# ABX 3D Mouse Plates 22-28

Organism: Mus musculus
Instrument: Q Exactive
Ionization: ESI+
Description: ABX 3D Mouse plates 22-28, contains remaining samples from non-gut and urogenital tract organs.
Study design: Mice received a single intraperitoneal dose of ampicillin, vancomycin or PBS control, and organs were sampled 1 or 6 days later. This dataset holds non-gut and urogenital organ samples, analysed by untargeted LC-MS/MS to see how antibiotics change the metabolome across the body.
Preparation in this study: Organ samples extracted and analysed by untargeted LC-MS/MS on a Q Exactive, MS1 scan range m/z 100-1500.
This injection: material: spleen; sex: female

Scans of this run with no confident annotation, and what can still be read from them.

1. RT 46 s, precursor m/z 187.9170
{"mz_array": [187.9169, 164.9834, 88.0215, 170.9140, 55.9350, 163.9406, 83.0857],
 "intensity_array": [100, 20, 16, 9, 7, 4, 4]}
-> Reads as inorganic or metal-containing ion.

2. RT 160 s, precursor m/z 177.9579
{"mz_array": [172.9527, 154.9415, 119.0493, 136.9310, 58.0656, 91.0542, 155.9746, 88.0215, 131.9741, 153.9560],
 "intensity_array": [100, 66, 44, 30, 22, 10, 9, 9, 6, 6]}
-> Reads as inorganic or metal-containing ion.

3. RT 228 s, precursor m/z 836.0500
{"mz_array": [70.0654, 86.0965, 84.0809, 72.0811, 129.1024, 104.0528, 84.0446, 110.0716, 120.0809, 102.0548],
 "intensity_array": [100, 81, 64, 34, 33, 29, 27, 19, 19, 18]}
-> Fragments with one fitting formula: 129.1024 C6H13N2O+, 120.0809 C8H10N+, 110.0716 C5H8N3+, 102.0548 C4H8NO2+, 86.0965 C5H12N+, 84.0809 C5H10N+, 84.0446 C4H6NO+, 72.0811 C4H10N+, 70.0654 C4H8N+.

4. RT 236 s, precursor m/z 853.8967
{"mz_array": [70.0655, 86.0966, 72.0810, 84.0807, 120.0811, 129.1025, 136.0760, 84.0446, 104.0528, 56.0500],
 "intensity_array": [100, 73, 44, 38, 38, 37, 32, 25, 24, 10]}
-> Fragments with one fitting formula: 136.0760 C8H10NO+, 129.1025 C6H13N2O+, 120.0811 C8H10N+, 86.0966 C5H12N+, 84.0807 C5H10N+, 84.0446 C4H6NO+, 72.0810 C4H10N+, 70.0655 C4H8N+, 56.0500 C3H6N+.

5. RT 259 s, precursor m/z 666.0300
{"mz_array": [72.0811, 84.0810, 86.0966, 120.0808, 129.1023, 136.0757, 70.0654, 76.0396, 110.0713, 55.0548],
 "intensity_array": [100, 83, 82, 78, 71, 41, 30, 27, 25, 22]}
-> Fragments with one fitting formula: 136.0757 C8H10NO+, 129.1023 C6H13N2O+, 120.0808 C8H10N+, 110.0713 C5H8N3+, 86.0966 C5H12N+, 84.0810 C5H10N+, 76.0396 C2H6NO2+, 72.0811 C4H10N+, 70.0654 C4H8N+, 55.0548 C4H7+.

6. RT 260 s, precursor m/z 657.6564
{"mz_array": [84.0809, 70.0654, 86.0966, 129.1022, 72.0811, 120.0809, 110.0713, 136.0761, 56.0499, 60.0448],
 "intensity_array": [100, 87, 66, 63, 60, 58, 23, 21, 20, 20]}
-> Fragments with one fitting formula: 136.0761 C8H10NO+, 129.1022 C6H13N2O+, 120.0809 C8H10N+, 110.0713 C5H8N3+, 86.0966 C5H12N+, 84.0809 C5H10N+, 72.0811 C4H10N+, 70.0654 C4H8N+, 60.0448 C2H6NO+, 56.0499 C3H6N+.

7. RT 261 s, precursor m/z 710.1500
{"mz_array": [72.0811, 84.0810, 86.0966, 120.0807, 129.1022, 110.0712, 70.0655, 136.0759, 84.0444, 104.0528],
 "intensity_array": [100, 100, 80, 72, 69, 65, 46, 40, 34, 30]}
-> Fragments with one fitting formula: 136.0759 C8H10NO+, 129.1022 C6H13N2O+, 120.0807 C8H10N+, 110.0712 C5H8N3+, 86.0966 C5H12N+, 84.0810 C5H10N+, 84.0444 C4H6NO+, 72.0811 C4H10N+, 70.0655 C4H8N+.

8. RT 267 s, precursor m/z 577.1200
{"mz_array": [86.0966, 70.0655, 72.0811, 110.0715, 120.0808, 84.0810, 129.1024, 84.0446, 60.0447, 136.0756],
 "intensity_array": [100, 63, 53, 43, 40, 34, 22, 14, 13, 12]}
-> Fragments with one fitting formula: 136.0756 C8H10NO+, 129.1024 C6H13N2O+, 120.0808 C8H10N+, 110.0715 C5H8N3+, 86.0966 C5H12N+, 84.0810 C5H10N+, 84.0446 C4H6NO+, 72.0811 C4H10N+, 70.0655 C4H8N+, 60.0447 C2H6NO+.

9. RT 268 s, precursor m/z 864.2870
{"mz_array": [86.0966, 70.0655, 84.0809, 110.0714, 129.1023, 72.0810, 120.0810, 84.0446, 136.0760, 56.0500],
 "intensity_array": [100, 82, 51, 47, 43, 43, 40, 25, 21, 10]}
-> Fragments with one fitting formula: 136.0760 C8H10NO+, 129.1023 C6H13N2O+, 120.0810 C8H10N+, 110.0714 C5H8N3+, 86.0966 C5H12N+, 84.0809 C5H10N+, 84.0446 C4H6NO+, 72.0810 C4H10N+, 70.0655 C4H8N+, 56.0500 C3H6N+.

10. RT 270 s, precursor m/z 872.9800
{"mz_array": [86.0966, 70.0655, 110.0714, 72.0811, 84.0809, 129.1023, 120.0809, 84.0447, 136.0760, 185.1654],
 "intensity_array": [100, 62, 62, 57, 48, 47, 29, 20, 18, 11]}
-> Fragments with one fitting formula: 136.0760 C8H10NO+, 129.1023 C6H13N2O+, 120.0809 C8H10N+, 110.0714 C5H8N3+, 86.0966 C5H12N+, 84.0809 C5H10N+, 84.0447 C4H6NO+, 72.0811 C4H10N+, 70.0655 C4H8N+.

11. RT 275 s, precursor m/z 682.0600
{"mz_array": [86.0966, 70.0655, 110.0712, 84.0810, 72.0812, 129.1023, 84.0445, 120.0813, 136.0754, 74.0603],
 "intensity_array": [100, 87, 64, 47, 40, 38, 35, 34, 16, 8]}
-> Fragments with one fitting formula: 129.1023 C6H13N2O+, 120.0813 C8H10N+, 110.0712 C5H8N3+, 86.0966 C5H12N+, 84.0810 C5H10N+, 84.0445 C4H6NO+, 74.0603 C3H8NO+, 72.0812 C4H10N+, 70.0655 C4H8N+.

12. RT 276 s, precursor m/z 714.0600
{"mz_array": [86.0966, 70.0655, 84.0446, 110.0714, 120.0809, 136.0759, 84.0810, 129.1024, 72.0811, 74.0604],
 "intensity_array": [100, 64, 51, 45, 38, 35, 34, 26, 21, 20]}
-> Fragments with one fitting formula: 136.0759 C8H10NO+, 129.1024 C6H13N2O+, 120.0809 C8H10N+, 110.0714 C5H8N3+, 86.0966 C5H12N+, 84.0810 C5H10N+, 84.0446 C4H6NO+, 74.0604 C3H8NO+, 72.0811 C4H10N+, 70.0655 C4H8N+.

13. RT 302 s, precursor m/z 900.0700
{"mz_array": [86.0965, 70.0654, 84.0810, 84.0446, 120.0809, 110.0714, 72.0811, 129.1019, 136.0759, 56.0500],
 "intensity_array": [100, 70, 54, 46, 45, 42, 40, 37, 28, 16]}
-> Fragments with one fitting formula: 136.0759 C8H10NO+, 120.0809 C8H10N+, 110.0714 C5H8N3+, 86.0965 C5H12N+, 84.0810 C5H10N+, 84.0446 C4H6NO+, 72.0811 C4H10N+, 70.0654 C4H8N+, 56.0500 C3H6N+.

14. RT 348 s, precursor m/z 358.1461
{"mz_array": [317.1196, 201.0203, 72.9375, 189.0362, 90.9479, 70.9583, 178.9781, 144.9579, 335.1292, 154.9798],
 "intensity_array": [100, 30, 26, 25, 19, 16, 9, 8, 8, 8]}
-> Likely iron adduct ion: FeC16H31N2OCl+.

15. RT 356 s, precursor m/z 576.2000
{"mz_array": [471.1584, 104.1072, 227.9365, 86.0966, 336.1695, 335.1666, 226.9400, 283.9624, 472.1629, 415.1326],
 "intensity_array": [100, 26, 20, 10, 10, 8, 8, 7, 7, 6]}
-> Fragments with one fitting formula: 104.1072 C5H14NO+, 86.0966 C5H12N+.

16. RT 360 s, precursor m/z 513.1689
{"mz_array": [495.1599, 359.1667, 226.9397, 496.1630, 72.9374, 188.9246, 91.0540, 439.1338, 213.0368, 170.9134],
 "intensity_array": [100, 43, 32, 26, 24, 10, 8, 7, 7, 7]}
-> Precursor loses H2O to 495.1599. Fragments with one fitting formula: 91.0540 C7H7+.

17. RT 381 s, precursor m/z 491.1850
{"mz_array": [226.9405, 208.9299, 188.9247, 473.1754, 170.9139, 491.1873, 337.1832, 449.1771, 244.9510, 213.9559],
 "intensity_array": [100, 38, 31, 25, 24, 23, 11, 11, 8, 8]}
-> Precursor loses H2O to 473.1754.

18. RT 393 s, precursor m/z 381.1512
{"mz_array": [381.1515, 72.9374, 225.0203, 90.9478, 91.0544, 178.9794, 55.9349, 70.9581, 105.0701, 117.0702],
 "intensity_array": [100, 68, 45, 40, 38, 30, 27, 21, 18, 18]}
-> Likely iron adduct ion: FeC17H30N4Cl+.

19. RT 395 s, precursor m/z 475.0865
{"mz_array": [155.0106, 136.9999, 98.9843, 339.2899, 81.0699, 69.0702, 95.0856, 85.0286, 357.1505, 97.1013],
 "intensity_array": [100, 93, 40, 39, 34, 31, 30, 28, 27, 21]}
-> Fragments with one fitting formula: 97.1013 C7H13+, 95.0856 C7H11+, 85.0286 C4H5O2+, 81.0699 C6H9+, 69.0702 C5H9+. Candidate ion formulas, none certain: C20H20NaO12+ 0.18.

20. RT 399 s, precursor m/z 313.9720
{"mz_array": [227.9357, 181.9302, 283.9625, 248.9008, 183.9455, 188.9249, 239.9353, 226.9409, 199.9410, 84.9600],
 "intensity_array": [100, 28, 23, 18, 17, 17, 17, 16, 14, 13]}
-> Reads as inorganic or metal-containing ion.

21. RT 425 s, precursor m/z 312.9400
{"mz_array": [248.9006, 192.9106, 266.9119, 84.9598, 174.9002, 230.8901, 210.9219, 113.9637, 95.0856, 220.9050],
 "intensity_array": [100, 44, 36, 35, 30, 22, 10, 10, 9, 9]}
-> Reads as inorganic or metal-containing ion.

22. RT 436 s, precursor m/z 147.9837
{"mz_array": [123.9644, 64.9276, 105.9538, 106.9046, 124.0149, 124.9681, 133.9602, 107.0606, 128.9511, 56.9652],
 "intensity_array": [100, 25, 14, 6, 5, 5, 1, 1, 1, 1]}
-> Reads as inorganic or metal-containing ion.

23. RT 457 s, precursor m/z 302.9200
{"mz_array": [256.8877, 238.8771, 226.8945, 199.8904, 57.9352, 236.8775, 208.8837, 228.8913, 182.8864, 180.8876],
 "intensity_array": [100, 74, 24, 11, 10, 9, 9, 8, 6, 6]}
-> Reads as inorganic or metal-containing ion.

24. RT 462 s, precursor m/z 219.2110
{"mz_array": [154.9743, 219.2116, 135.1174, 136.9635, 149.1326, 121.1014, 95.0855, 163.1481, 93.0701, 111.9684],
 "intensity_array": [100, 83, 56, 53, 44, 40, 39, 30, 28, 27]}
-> Composition C16H27+; not identified further.
Peaks: m/z 219.2116 C16H27+ (precursor); m/z 163.1481 C12H19+ loss of C4H8; m/z 149.1326 C11H17+ loss of C5H10; m/z 135.1174 C10H15+ loss of C6H12; m/z 121.1014 C9H13+ loss of C7H14; m/z 95.0855 C7H11+; m/z 93.0701 C7H9+
Ranked candidates for C16H28O [M+H-H2O]+: 1-(2-ethylcyclopropyl)undeca-2,4-dien-6-ol, CCCCCC(O)C=CC=CCC1CC1CC, p=0.16; CCC=CCC=CC=CC(O)CCCCCC (in silico), p=0.07; none of these, p=0.77

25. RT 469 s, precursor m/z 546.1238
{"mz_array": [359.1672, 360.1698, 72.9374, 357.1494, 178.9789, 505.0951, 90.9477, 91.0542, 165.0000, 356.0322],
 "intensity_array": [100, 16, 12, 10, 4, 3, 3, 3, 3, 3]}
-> Candidate ion formulas, none certain: C15H31N3NaO13P2+ 0.20.

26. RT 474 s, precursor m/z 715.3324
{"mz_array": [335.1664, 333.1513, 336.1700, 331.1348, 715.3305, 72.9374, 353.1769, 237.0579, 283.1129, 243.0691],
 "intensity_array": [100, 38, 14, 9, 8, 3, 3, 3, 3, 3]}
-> Candidate ion formulas, none certain: C35H53N2NaO10P+ 0.32; C33H56NaO13S+ 0.21.

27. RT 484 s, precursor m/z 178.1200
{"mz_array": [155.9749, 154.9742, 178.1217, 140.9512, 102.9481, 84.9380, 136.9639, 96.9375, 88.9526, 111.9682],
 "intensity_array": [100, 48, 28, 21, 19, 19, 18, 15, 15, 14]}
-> Not annotated.

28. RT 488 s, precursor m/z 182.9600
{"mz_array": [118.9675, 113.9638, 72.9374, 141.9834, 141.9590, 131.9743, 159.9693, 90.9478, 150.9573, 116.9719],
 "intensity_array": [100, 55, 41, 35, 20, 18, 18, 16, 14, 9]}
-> Reads as inorganic or metal-containing ion.

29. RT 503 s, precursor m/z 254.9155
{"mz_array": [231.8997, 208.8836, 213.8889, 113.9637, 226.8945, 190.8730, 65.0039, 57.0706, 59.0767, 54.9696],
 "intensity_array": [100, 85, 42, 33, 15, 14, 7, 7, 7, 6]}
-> Reads as inorganic or metal-containing ion.

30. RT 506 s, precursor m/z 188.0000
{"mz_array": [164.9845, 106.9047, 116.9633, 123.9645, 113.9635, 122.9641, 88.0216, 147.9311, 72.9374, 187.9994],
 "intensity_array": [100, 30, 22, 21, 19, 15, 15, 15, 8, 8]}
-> Reads as inorganic or metal-containing ion.

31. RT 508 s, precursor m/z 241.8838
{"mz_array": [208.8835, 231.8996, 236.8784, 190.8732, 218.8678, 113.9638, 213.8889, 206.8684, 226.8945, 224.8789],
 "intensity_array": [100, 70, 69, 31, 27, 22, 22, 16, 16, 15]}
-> Reads as inorganic or metal-containing ion.

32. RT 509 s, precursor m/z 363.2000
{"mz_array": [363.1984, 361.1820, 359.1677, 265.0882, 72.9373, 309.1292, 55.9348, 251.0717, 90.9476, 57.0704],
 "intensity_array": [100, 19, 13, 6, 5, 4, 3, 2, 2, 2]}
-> Fragments with one fitting formula: 57.0704 C4H9+.

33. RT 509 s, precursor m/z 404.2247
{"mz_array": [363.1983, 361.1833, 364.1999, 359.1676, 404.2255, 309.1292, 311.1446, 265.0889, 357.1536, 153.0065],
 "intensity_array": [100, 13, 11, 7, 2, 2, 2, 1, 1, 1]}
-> Candidate ion formulas, none certain: C23H34NO3S+ 0.18.

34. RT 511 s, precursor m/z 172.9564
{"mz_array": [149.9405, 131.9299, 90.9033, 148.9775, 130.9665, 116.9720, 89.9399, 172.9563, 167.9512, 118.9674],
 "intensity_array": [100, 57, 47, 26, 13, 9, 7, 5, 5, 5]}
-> Reads as inorganic or metal-containing ion.
